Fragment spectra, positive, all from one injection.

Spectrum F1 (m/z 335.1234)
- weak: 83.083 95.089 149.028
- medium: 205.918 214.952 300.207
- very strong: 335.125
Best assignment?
Ion formula probably C19H20NaO4+. Another ion of the same compound would help confirm this. RT = 11.8 min

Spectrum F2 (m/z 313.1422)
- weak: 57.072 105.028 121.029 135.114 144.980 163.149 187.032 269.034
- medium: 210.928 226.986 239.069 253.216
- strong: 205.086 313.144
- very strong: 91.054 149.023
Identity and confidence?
[M+H]+ of C19H20O4; probably Benzyl butyl phthalate, CCCCOC(=O)c1ccccc1C(=O)OCc1ccccc1 or a near isomer. RT = 12.0 min.
Peak formulas, by exact mass: 91.054 = C7H7+ | 149.023 = C8H5O3+ | 205.086 = C12H13O3+ | 239.069 = C15H11O3+ | 313.144 = C19H21O4+ precursor
Ranked candidates for C19H20O4 [M+H]+: Benzyl butyl phthalate, CCCCOC(=O)c1ccccc1C(=O)OCc1ccccc1, p=0.44 | not listed, p=0.56

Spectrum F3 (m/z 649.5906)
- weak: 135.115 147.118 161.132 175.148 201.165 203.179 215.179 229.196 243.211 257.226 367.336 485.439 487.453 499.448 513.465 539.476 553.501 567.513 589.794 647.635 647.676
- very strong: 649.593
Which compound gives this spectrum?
Ion formula probably C45H77O2+. RT = 12.3 min.
Peak formulas, by exact mass: 161.132 = C12H17+ | 175.148 = C13H19+ | 201.165 = C15H21+ | 203.179 = C15H23+ | 215.179 = C16H23+ | 229.196 = C17H25+ | 243.211 = C18H27+ | 257.226 = C19H29+ | 367.336 = C27H43+ | 487.453 = C33H59O2+ | 499.448 = C34H59O2+ | 513.465 = C35H61O2+ | 553.501 = C38H65O2+ | 567.513 = C39H67O2+ | 649.593 = C45H77O2+ precursor
Ranked candidates for C45H76O2 [M+H]+: SE 27:2/18:1, CCCCCCCCC=CCCCCCCCC(=O)OC1CCC2(C)C(=CCC3C2CCC2(C)C(C(C)CCC=C(C)C)CCC32)C1, p=0.23 | not listed, p=0.77

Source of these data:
Species: Homo sapiens
This injection: treatment: oleic acid; material: cells; dose: 200 uM; strain: Huh7 Lok cell line; medium: delipidated serum DMEM; method: QTOF positive mode; genotype: GCKR P446L variant overexpression; time: 24 h
Study: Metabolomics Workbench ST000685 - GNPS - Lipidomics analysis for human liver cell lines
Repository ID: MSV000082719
